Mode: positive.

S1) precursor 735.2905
203.052 459
269.133 67
458.175 65
477.206 74
493.225 69
511.230 172
512.233 74
555.220 254 C28H36NaO10+ loss of C6H12O6
556.218 103
573.229 69
622.064 63
691.293 185 C33H48NaO14+ loss of CO2
692.295 83
735.280 999 C34H48NaO16+ precursor
Best ion formula, uncertain: C34H48NaO16+. This scan alone may not settle the call. Confidence 0.65. Retention time: 3.8 min.

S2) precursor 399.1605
107.085 38
251.102 39
252.060 41
265.057 61
287.055 44 C15H11O6+ loss of C6H12N2
292.074 44
319.139 59
320.146 53
335.141 60 C20H19N2O3+ loss of CH2O2 + H2O
363.136 999 C21H19N2O4+ loss of 2 H2O
364.140 186
365.140 50
381.149 254
382.150 129
Likely formula C21H22N2O6 ([M+H]+, ion C21H23N2O6+). Confidence 0.78. Retention time: 4.0 min.

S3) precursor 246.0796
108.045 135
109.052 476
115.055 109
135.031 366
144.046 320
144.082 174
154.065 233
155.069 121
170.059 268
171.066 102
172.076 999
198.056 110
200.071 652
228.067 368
Probably not a sample metabolite as such: calcium adduct ion, CaC12H16NO2+. Confidence 0.59. Retention time: 3.7 min.

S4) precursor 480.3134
109.065 55 C7H9O+
165.093 178
240.144 73
308.296 999 C20H38NO+ loss of C3H9O6P
309.300 321
310.304 107
358.826 55
Likely formula C23H46NO7P ([M+H]+, ion C23H47NO7P+). This scan alone may not settle the call. Confidence 0.74. Retention time: 6.5 min.

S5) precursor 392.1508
105.070 332
107.049 156
109.046 40
115.055 108
119.049 46
133.065 999
134.069 69
135.061 473
136.066 49
161.060 207 C10H9O2+
201.072 225
202.078 40
214.064 61
364.153 77 C23H20F2NO+ loss of CO
[M+H-H2O]+ of C24H21F2NO3; best candidate, uncertain: Ezetimibe, O=C1C(CCC(O)c2ccc(F)cc2)C(c2ccc(O)cc2)N1c1ccc(F)cc1. Confidence 0.58. Retention time: 5.6 min.
Chance of each structure: Ezetimibe, O=C1C(CCC(O)c2ccc(F)cc2)C(c2ccc(O)cc2)N1c1ccc(F)cc1 as [M+H-H2O]+ 58% | O=C1C(CCC(O)c2ccc(F)cc2)C(c2ccc(O)cc2)N1c1cccc(F)c1 as [M+H-H2O]+ 9% | O=C1C(CC=Cc2ccc(F)cc2)C(c2ccc(O)cc2)N1c1ccc(F)cc1 as [M+H]+ 4% | O=C1C(CCC(O)c2ccccc2F)C(c2ccc(O)cc2)N1c1ccc(F)cc1 as [M+H-H2O]+ 4% | not listed 25%

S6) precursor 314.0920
92.050 28
108.047 31
120.045 184 C7H6NO+ loss of C6H10O7
148.040 999 C8H6NO2+ loss of C5H10O6
149.042 73
153.043 35
166.051 282
167.054 39
168.057 25
192.069 35
204.032 31
229.098 28
246.075 27
283.033 25
Likely formula C13H15NO8 ([M+H]+, ion C13H16NO8+). This scan alone may not settle the call. Confidence 0.85. Retention time: 2.8 min.

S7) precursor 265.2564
67.055 407 C5H7+ loss of C13H26O
69.071 487 C5H9+ loss of C13H24O
79.055 634 C6H7+ loss of C12H26O
81.070 857 C6H9+ loss of C12H24O
83.086 408 C6H11+ loss of C12H22O
91.055 233 C7H7+ loss of C11H26O
93.070 927 C7H9+ loss of C11H24O
95.086 999 C7H11+ loss of C11H22O
97.066 196 C6H9O+ loss of C12H24
107.086 611 C8H11+ loss of C10H22O
109.101 572 C8H13+ loss of C10H20O
121.102 519 C9H13+ loss of C9H20O
135.117 398 C10H15+ loss of C8H18O
149.134 191 C11H17+ loss of C7H16O
Best ion formula, uncertain: C18H33O+. This ion alone may not settle the call. Confidence 0.59. Retention time: 7.2 min.

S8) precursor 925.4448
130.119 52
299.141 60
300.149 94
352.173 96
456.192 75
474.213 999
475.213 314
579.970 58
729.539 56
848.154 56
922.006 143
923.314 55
[2M+Na]+ of C24H29N5O4; best candidate, uncertain: Valeryl-4-hydroxyvalsartan, CC(O)CCC(=O)N(Cc1ccc(-c2ccccc2-c2nn[nH]n2)cc1)C(C(=O)O)C(C)C. Class: Carboxylic acids and derivatives. This ion alone may not settle the call. Confidence 0.64. Retention time: 4.5 min.

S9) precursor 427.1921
117.069 37
133.066 63 C9H9O+
147.082 85
151.042 45
157.064 81 C11H9O+
279.040 60
307.171 37
325.182 65 C21H25O3+ loss of C2H2N2O3
347.179 115
363.170 50 C22H23N2O3+ loss of CH2O2 + H2O
391.167 999 C23H23N2O4+ loss of 2 H2O
392.168 233
409.176 631 C23H25N2O5+ loss of H2O
410.183 104
Likely formula C23H26N2O6 ([M+H]+, ion C23H27N2O6+). This scan alone may not settle the call. Confidence 0.88. Retention time: 4.7 min.

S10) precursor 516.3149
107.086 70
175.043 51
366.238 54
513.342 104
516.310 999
Best ion formula, uncertain: C31H43NNaO4+. This ion alone may not settle the call. Retention time: 5.9 min.

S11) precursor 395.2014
120.082 114 C8H10N+
122.062 51
124.075 55 C7H10NO+
129.102 42 C6H13N2O+
130.068 44
150.900 43
198.088 63
212.109 169
213.049 39
226.121 201 C15H16NO+ loss of C8H11NO3
271.121 999
272.130 377
325.040 40
361.083 62
Best ion formula, uncertain: C23H27N2O4+. This scan alone may not settle the call. Confidence 0.74. Retention time: 3.5 min.

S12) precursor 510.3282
95.087 341 C7H11+
107.085 342 C8H11+
121.102 416 C9H13+
135.118 303 C10H15+
136.039 307 C7H6NO2+
147.116 330 C11H15+
149.132 245 C11H17+
163.149 347 C12H19+
177.127 368 C12H17O+
236.092 343 C12H14NO4+
339.272 271
492.311 999 C31H42NO4+ loss of H2O
493.314 384
494.327 281
Best ion formula, uncertain: C31H44NO5+. This scan alone may not settle the call. Confidence 0.72. Retention time: 7.1 min.

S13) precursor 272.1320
84.961 61
134.097 315 C9H12N+ loss of C7H6O3
170.099 100
182.096 153 C13H12N+ loss of C3H6O3
183.104 210
185.052 58
194.097 56 C14H12N+ loss of C2H6O3
198.127 60 C14H16N+ loss of C2H2O3
210.127 508 C15H16N+ loss of CH2O3
211.135 114
226.124 173 C15H16NO+ loss of CH2O2
254.119 999 C16H16NO2+ loss of H2O
255.121 153
272.131 86
Likely formula C16H17NO3 ([M+H]+, ion C16H18NO3+). Confidence 0.86. Retention time: 3.0 min.

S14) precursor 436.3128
80.050 141 C5H6N+
83.087 103 C6H11+
93.072 102
95.087 171 C7H11+
97.101 122 C7H13+
107.085 166 C8H11+
108.045 213 C6H6NO+
109.104 131
123.118 164 C9H15+
136.041 999
137.044 116
141.127 116 C9H17O+
154.050 474 C7H8NO3+
163.148 99 C12H19+
Likely formula C25H41NO5 ([M+H]+, ion C25H42NO5+). This scan alone may not settle the call. Confidence 0.75. Retention time: 7.3 min.
Chance of each structure for C25H41NO5 [M+H]+: CCCCCCC(O)CCCCCCCCCCC(=O)Nc1ccc(O)c(C(=O)O)c1 (in silico) 15% | not listed 85%

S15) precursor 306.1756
152.062 50
153.071 147 C12H9+ loss of C6H11N5
167.074 50
178.077 86
179.071 63
180.081 610 C13H10N+ loss of C5H10N4
181.083 90
190.067 231
191.074 86
192.071 271
205.078 255
206.084 444
207.092 999 C14H11N2+ loss of C4H9N3
208.094 149
Best ion formula, uncertain: C18H20N5+. This scan alone may not settle the call. Confidence 0.70. Retention time: 5.4 min.

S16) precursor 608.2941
161.132 172 C12H17+
211.150 182 C13H23S+
215.180 276
229.158 190 C16H21O+
236.093 440
309.259 466
321.261 345
337.254 211
339.269 513 C21H39OS+
340.271 187
355.265 461 C21H39O2S+
492.312 999
493.312 526
526.318 206 C28H48NO6S+ loss of H2O3S
Best ion formula, uncertain: C28H50NO9S2+. Confidence 0.78. Retention time: 5.2 min.

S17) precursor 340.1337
86.098 82
115.054 104 C9H7+
117.056 163
130.066 793 C9H8N+
132.081 896 C9H10N+
142.065 129 C10H8N+ loss of C8H10N2O4
143.071 87 C7H11O3+ loss of C11H7N3O
144.080 239 C10H10N+ loss of C8H8N2O4
152.034 65 C7H6NO3+ loss of C11H12N2O
159.093 999
160.096 191
170.060 165 C11H8NO+ loss of C7H10N2O3
188.040 54
277.098 58 C17H13N2O2+ loss of CH5NO2
Likely formula C18H17N3O4 ([M+H]+, ion C18H18N3O4+). Confidence 0.98. Retention time: 3.2 min.
Chance of each structure for C18H17N3O4 [M+H]+: NC(Cc1c[nH]c2ccccc12)C(=O)Nc1ccc(O)c(C(=O)O)c1 (in silico) 22% | not listed 78%

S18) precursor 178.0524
56.966 79
80.051 999 C5H6N+ loss of C4H2O3
81.053 60
108.044 558 C6H6NO+ loss of C3H2O2
140.956 51
145.994 64
150.056 72 C8H8NO2+ loss of CO
178.053 288
Likely formula C9H7NO3 ([M+H]+, ion C9H8NO3+). Confidence 0.89. Retention time: 1.7 min.
Chance of each structure: N-Acetyl Mesalazine, CC(=O)Nc1ccc(O)c(C(=O)O)c1 as [M+H-H2O]+ 17% | 4-acetamidosalicylic acid, CC(=O)Nc1ccc(C(=O)O)c(O)c1 as [M+H-H2O]+ 6% | 4-(furan-2-ylmethylidene)-2-methyl-1,3-oxazol-5-one, CC1=NC(=Cc2ccco2)C(=O)O1 as [M+H]+ 4% | 4-(furan-3-ylmethylidene)-2-methyl-1,3-oxazol-5-one, CC1=NC(=Cc2ccoc2)C(=O)O1 as [M+H]+ 4% | not listed 69%

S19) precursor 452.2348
194.070 222 C12H8N3+
195.084 63 C8H11N4O2+
196.074 182 C13H10NO+
205.076 87 C14H9N2+
206.056 97 C9H8N3O3+
206.076 67
207.061 67
208.079 74
223.084 999
224.070 116 C14H10NO2+
224.087 162
251.088 343
252.094 82
307.141 152
Likely formula C24H29N5O4 ([M+H]+, ion C24H30N5O4+). This scan alone may not settle the call. Confidence 0.77. Retention time: 5.1 min.

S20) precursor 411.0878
188.035 111
291.079 150
303.075 187 C18H11N2O3+ loss of C2H4O5
319.072 239 C18H11N2O4+ loss of C2H4O4
321.052 460 C17H9N2O5+ loss of C3H6O3
331.072 243 C19H11N2O4+ loss of CH4O4
339.062 163 C17H11N2O6+ loss of C3H4O2
347.069 366
375.061 999 C20H11N2O6+ loss of 2 H2O
376.066 357
377.150 173
393.074 802 C20H13N2O7+ loss of H2O
394.076 162
395.158 114
Best ion formula, uncertain: C20H15N2O8+. Confidence 0.58. Retention time: 4.3 min.
Chance of each structure for C20H14N2O8 [M+H]+: O=C1C=C(Nc2ccc(O)c(C(=O)O)c2)C(=O)C=C1Nc1ccc(O)c(C(=O)O)c1 29% | not listed 71%

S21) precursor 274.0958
81.033 149 C5H5O+ loss of C6H11NO6
84.045 663 C4H6NO+ loss of C7H10O6
97.029 999 C5H5O2+ loss of C6H11NO5
108.045 133 C6H6NO+ loss of C5H10O6
109.029 344 C6H5O2+ loss of C5H11NO5
114.055 363 C5H8NO2+ loss of C6H8O5
126.056 241 C6H8NO2+ loss of C5H8O5
130.050 420 C5H8NO3+ loss of C6H8O4
136.040 155 C7H6NO2+ loss of C4H10O5
136.074 133 C8H10NO+ loss of C3H6O6
142.051 172 C6H8NO3+ loss of C5H8O4
154.050 357 C7H8NO3+ loss of C4H8O4
164.071 558 C9H10NO2+ loss of C2H6O5
192.066 340 C10H10NO3+ loss of CH6O4
Likely formula C11H15NO7 ([M+H]+, ion C11H16NO7+). Confidence 0.73. Retention time: 0.3 min.
Chance of each structure for C11H17NO8 [M+H-H2O]+: O=C(O)C1CCC(=O)N1CC1(O)OCC(O)C(O)C1O 8% | N-Fructosyl pyroglutamate, O=C(O)C1CCC(=O)N1CC1(O)OC(CO)C(O)C1O 7% | not listed 85%

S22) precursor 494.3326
85.065 166 C5H9O+
121.101 205 C9H13+
135.117 211 C10H15+
136.041 739
149.134 262
154.050 169 C7H8NO3+
163.148 228 C12H19+
177.129 367 C12H17O+
189.163 212 C14H21+
218.083 202
236.091 396 C12H14NO4+
323.274 228 C24H35+ loss of C7H9NO4
341.285 269 C24H37O+ loss of C7H7NO3
494.327 999 C31H44NO4+ precursor
Best ion formula, uncertain: C31H44NO4+. Confidence 0.89. Retention time: 8.7 min.

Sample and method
Organism or sample type: Homo sapiens
Instrument: maXis
Preparation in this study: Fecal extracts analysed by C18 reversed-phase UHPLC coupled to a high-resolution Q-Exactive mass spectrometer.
Clinical group: ulcerative colitis
Material: feces
Title: IBD Severity Part 2 Human Samples
Tags: Human, IBD, Fecal, Serum
Accession: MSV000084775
